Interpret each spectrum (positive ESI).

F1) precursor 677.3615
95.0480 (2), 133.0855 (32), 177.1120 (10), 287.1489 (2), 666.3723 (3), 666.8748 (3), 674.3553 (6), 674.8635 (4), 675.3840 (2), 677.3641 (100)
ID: Candidate ion formulas, none certain: C40H53O9+ (score 0.14, explains 67%). Eluted at 5.9 min.

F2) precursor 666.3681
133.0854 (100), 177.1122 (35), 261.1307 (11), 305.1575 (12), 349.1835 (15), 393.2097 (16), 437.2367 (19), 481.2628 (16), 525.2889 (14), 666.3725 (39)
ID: Candidate ion formulas, none certain: C31H56NO14+ (score 0.13, explains 96%). Eluted at 5.9 min.

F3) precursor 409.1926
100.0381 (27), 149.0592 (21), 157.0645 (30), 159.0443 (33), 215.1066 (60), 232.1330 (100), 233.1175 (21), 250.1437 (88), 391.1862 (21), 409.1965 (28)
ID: Likely formula C20H28N2O7 ([M+H]+, ion C20H29N2O7+). Eluted at 6.0 min.
Peak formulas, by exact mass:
  100.0381 = C4H6NO2+
  149.0592 = C9H9O2+
  157.0645 = C11H9O+
  159.0443 = C10H7O2+
  215.1066 = C14H15O2+
  232.1330 = C14H18NO2+
  233.1175 = C14H17O3+
  250.1437 = C14H20NO3+
  391.1862 = C20H27N2O6+ (loss of H2O)
  409.1965 = C20H29N2O7+ precursor
Candidates, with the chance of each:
  Bacillcoumacin B, CC(=O)NCC(O)C(O)C(=O)NC(CC(C)C)C1Cc2cccc(O)c2C(=O)O1 as [M+H]+ 0.06
  Bacillcoumacin D, CC(C)CC(NC(=O)C(O)C1CCC(=O)O1)C1Cc2cccc(O)c2C(=O)O1 as [M+NH4]+ 0.04
  none of these 0.90

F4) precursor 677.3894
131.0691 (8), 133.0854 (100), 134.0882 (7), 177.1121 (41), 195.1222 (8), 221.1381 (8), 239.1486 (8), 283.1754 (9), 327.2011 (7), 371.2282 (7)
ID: Candidate ion formulas, none certain: C37H57O11+ (score 0.14, explains 92%). Eluted at 6.0 min.

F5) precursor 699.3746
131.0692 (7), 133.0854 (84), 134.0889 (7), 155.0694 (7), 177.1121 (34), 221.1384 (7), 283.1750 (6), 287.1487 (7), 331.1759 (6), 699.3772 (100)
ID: Candidate ion formulas, none certain: C32H59O16+ (score 0.30, explains 88%). Eluted at 6.0 min.

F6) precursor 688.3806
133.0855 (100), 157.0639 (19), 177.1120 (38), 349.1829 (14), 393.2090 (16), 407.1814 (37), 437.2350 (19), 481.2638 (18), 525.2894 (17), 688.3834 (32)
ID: Candidate ion formulas, none certain: C41H54NO8+ (score 0.10, explains 97%). Eluted at 6.0 min.

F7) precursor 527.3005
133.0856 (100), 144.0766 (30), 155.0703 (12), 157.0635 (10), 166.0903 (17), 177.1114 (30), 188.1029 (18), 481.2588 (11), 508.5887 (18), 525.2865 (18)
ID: Mass differences fit C2H6O to 481.2588. Eluted at 6.0 min.

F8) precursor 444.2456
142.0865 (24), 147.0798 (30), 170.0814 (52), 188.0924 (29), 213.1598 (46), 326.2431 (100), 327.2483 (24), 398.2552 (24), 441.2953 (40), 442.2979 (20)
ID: Candidate ion formulas, none certain: C24H34N3O5+ (score 0.10, explains 65%). Eluted at 6.0 min.

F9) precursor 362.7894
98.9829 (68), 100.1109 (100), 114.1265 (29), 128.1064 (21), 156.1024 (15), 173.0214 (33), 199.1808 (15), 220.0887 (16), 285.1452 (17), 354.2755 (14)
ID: Small ions: 114.1265 C7H16N+, 100.1109 C6H14N+. Eluted at 6.0 min.

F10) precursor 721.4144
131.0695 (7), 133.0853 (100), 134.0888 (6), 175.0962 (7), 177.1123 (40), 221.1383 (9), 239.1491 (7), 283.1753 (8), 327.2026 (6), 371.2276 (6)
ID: Candidate ion formulas, none certain: C39H61O12+ (score 0.12, explains 96%). Eluted at 6.0 min.

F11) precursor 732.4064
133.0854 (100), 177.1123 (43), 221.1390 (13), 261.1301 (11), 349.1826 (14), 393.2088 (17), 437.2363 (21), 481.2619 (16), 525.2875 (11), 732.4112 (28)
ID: Candidate ion formulas, none certain: C43H58NO9+ (score 0.10, explains 96%). Eluted at 6.1 min.

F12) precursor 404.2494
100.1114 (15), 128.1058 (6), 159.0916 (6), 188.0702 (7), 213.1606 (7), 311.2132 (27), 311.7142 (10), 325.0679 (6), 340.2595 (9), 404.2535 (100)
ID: Small ions: 100.1114 C6H14N+. Eluted at 6.1 min.

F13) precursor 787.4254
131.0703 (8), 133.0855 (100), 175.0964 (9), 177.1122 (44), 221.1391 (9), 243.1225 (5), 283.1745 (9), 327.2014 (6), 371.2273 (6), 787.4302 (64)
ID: Tentative composition C36H67O18+. Eluted at 6.2 min.
Peak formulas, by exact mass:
  131.0703 = C6H11O3+
  133.0855 = C6H13O3+
  175.0964 = C8H15O4+
  177.1122 = C8H17O4+
  221.1391 = C10H21O5+
  243.1225 = C12H19O5+
  283.1745 = C12H27O7+
  327.2014 = C14H31O8+
  371.2273 = C16H35O9+
  787.4302 = C36H67O18+ precursor

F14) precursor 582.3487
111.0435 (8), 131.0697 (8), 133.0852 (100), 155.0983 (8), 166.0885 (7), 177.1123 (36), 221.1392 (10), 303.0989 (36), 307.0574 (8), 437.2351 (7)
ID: Candidate ion formulas, none certain: C31H53NO7P+ (score 0.12, explains 89%). Eluted at 6.2 min.

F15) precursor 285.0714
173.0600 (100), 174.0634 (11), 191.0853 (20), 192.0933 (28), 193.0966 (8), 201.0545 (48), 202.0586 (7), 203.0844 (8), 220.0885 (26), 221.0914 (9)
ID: Candidate ion formulas, none certain: C16H13O5+ (score 0.75, explains 79%). If right, neutral C16H12O5, [M+H]+. If C16H13O5+: fragments: 201.0545 C12H9O3+, 173.0600 C11H9O2+. Eluted at 6.2 min.

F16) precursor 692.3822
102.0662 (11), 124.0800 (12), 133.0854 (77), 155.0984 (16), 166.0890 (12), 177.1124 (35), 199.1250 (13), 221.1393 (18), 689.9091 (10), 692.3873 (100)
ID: Tentative composition C33H58NO14+. A better scan would help confirm this. Eluted at 6.4 min.
Peak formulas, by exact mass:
  133.0854 = C6H13O3+
  177.1124 = C8H17O4+
  692.3873 = C33H58NO14+ precursor

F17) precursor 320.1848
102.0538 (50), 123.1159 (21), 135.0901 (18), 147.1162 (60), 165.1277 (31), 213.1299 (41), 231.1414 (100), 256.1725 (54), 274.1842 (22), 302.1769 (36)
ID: Likely formula C15H29NO4S ([M+H]+, ion C15H30NO4S+). Eluted at 6.4 min.
Peak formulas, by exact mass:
  102.0538 = C4H8NO2+
  123.1159 = C9H15+
  147.1162 = C11H15+
  165.1277 = C11H17O+
  213.1299 = C12H21OS+
  231.1414 = C12H23O2S+ (loss of C3H7NO2)
  256.1725 = C14H26NOS+ (loss of CH2O2 + H2O)
  274.1842 = C14H28NO2S+ (loss of CH2O2)
  302.1769 = C15H28NO3S+ (loss of H2O)
Candidates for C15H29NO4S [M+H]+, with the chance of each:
  NC(CCSCCCCCCCCCCC(=O)O)C(=O)O (in silico) 0.11
  NC(CSCCCCCCCCCCCC(=O)O)C(=O)O (in silico) 0.04
  none of these 0.85

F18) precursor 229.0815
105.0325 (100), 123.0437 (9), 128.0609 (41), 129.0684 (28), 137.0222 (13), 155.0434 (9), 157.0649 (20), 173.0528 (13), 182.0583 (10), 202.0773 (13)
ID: Likely formula C14H12O3 ([M+H]+, ion C14H13O3+). A better scan would help confirm this. Eluted at 6.4 min.
Peak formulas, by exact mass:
  105.0325 = C7H5O+
  123.0437 = C7H7O2+
  129.0684 = C10H9+
  137.0222 = C7H5O3+ (loss of C7H8)
  157.0649 = C11H9O+ (loss of C3H4O2)

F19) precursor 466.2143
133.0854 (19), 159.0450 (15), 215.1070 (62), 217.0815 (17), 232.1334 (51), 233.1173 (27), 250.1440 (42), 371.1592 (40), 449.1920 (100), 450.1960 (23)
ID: [M+NH4]+ of C22H28N2O8; a weak lead is CC(=O)NC1CC(=O)OC1C(O)C(=O)NC(CC(C)C)C1Cc2cccc(O)c2C(=O)O1 or something close to it. Eluted at 6.4 min.
Peak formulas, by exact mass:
  133.0854 = C6H13O3+
  159.0450 = C10H7O2+
  215.1070 = C14H15O2+
  217.0815 = C8H13N2O5+
  232.1334 = C14H18NO2+
  233.1173 = C14H17O3+
  250.1440 = C14H20NO3+
  371.1592 = C20H23N2O5+ (loss of C2H9NO3)
  449.1920 = C22H29N2O8+ (loss of NH3)
Candidates, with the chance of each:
  CC(=O)NC1CC(=O)OC1C(O)C(=O)NC(CC(C)C)C1Cc2cccc(O)c2C(=O)O1 as [M+NH4]+ 0.38
  CC(=O)NC(CC(N)=O)C(O)C(O)C(=O)NC(CC(C)C)C1Cc2cccc(O)c2C(=O)O1 as [M+H]+ 0.14
  none of these 0.48

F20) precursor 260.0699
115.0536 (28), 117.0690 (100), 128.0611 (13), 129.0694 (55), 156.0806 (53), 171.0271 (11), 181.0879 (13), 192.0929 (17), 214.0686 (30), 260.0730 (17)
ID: Tentative composition C14H14NO2S+. A better scan would help confirm this. Eluted at 6.4 min.
Peak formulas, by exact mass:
  115.0536 = C9H7+
  117.0690 = C9H9+
  129.0694 = C10H9+
  156.0806 = C11H10N+
  171.0271 = C11H7S+ (loss of C3H7NO2)
  214.0686 = C13H12NS+ (loss of CH2O2)
  260.0730 = C14H14NO2S+ precursor

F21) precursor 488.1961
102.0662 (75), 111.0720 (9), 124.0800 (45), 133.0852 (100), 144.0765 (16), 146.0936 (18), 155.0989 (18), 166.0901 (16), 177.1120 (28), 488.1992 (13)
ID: Likely formula C22H31N3O8 ([M+Na]+, ion C22H31N3NaO8+). This ion alone may not settle the call. Eluted at 6.4 min.
Peak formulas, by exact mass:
  102.0662 = C3H8N3O+
  133.0852 = C6H13O3+
  146.0936 = C8H13NNa+
  177.1120 = C8H17O4+
  488.1992 = C22H31N3NaO8+ precursor

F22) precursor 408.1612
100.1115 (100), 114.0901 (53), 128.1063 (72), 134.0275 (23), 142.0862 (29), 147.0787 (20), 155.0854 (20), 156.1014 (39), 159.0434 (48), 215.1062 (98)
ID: Tentative composition C20H26NO8+. Eluted at 6.5 min.
Peak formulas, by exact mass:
  100.1115 = C6H14N+
  114.0901 = C6H12NO+
  128.1063 = C7H14NO+
  142.0862 = C7H12NO2+
  147.0787 = C10H11O+
  155.0854 = C12H11+
  156.1014 = C8H14NO2+
  159.0434 = C10H7O2+
  215.1062 = C14H15O2+
Candidates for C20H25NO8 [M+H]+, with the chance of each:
  CC(C)CC(NC(=O)C(O)C1OC(=O)CC1O)C1Cc2cccc(O)c2C(=O)O1 (in silico) 0.15
  none of these 0.85

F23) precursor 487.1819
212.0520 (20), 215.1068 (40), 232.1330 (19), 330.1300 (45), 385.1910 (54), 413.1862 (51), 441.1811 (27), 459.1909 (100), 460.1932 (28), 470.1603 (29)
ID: Likely metal adduct ion. Eluted at 6.5 min.

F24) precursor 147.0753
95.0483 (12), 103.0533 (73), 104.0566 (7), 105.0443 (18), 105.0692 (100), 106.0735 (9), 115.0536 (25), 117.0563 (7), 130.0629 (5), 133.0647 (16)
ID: Likely formula C5H10N2O3 ([M+H]+, ion C5H11N2O3+). Much of the strong signal is not assigned to this ion. Eluted at 6.6 min.

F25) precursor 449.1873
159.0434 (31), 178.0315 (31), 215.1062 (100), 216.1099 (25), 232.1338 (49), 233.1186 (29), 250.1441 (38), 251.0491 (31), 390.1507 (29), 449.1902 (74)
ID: Tentative composition C22H29N2O8+. A better scan would help confirm this. Eluted at 6.6 min.
Peak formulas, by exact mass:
  159.0434 = C10H7O2+
  178.0315 = C5H8NO6+
  215.1062 = C14H15O2+
  232.1338 = C14H18NO2+
  250.1441 = C14H20NO3+
  251.0491 = C7H11N2O8+
  390.1507 = C20H24NO7+ (loss of C2H5NO)
  449.1902 = C22H29N2O8+ precursor
Candidates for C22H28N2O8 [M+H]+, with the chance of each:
  CC(=O)NC1CC(=O)OC1C(O)C(=O)NC(CC(C)C)C1Cc2cccc(O)c2C(=O)O1 0.24
  none of these 0.76

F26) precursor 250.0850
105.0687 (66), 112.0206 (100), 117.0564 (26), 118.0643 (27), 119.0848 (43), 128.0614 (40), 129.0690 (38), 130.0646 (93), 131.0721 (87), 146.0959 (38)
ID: Tentative composition C13H16NO2S+. A better scan would help confirm this. Eluted at 6.6 min.
Peak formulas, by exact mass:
  105.0687 = C8H9+
  112.0206 = C5H6NS+
  118.0643 = C8H8N+
  119.0848 = C9H11+
  129.0690 = C10H9+
  130.0646 = C9H8N+
  146.0959 = C10H12N+

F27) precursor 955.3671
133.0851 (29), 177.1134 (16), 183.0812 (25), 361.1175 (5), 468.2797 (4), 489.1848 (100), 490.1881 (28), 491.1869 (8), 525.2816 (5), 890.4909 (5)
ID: Likely formula C22H30N2O9 ([2M+Na]+, ion C44H60N4NaO18+). This ion alone may not settle the call. Eluted at 6.7 min.
Peak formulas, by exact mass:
  133.0851 = C6H13O3+
  177.1134 = C9H13N4+
  183.0812 = C13H11O+

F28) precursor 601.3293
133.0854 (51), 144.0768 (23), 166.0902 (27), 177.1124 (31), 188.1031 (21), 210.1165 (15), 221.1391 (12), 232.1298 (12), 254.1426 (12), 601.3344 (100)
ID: Candidate ion formulas, none certain: C27H54O12P+ (score 0.23, explains 88%). Eluted at 6.7 min.

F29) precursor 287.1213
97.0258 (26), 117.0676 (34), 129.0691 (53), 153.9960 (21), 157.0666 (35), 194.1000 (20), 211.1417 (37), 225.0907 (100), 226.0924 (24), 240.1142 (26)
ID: No annotation. Eluted at 6.8 min.

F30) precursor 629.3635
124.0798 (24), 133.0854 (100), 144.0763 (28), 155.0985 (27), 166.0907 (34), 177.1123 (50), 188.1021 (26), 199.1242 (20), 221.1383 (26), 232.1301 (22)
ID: Candidate ion formulas, none certain: C29H58O12P+ (score 0.28, explains 91%). Eluted at 6.8 min.

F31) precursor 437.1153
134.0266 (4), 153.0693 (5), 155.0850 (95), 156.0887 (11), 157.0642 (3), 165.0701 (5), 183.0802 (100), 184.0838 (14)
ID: Candidate ion formulas, none certain: C21H22N2NaO5S+ (score 0.19, explains 100%). Eluted at 6.8 min.

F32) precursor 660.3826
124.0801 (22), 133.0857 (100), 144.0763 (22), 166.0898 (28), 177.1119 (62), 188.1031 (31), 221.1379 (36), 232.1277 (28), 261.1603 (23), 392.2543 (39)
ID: Tentative composition C28H58N3O14+. Eluted at 6.9 min.
Peak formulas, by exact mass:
  133.0857 = C6H13O3+
  144.0763 = C5H10N3O2+
  177.1119 = C8H17O4+
  188.1031 = C7H14N3O3+
  221.1379 = C10H21O5+
  232.1277 = C9H18N3O4+
Candidates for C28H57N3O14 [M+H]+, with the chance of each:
  [N-]=[N+]=NCCOCCOCCOCCOCCOCCOCCOCCOCCOCCOCCOCCOCCOCCO 0.22
  none of these 0.78

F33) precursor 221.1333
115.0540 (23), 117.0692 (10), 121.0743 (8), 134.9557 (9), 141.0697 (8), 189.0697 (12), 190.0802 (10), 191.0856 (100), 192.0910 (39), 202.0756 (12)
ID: Small ions: 115.0540 C9H7+. Candidate ion formulas, none certain: C17H17+ (score 0.33, explains 44%). Eluted at 6.9 min.

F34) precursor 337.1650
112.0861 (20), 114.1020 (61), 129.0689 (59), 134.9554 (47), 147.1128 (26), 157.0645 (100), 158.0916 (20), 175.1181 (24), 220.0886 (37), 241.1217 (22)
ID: Candidate ion formulas, none certain: C19H21N4O2+ (score 0.12, explains 82%). Eluted at 6.9 min.

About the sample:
Organism: Photorhabdus or Xenorhabdus
MS platform: impact
Preparation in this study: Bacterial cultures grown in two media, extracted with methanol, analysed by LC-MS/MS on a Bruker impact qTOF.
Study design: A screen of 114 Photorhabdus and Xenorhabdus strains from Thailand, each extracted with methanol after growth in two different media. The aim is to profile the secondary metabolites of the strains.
Material: bacterial culture extract
Extract: methanol
Method: Bruker impact qTOF LC-MS/MS
Title: PhotoXeno Thai screen
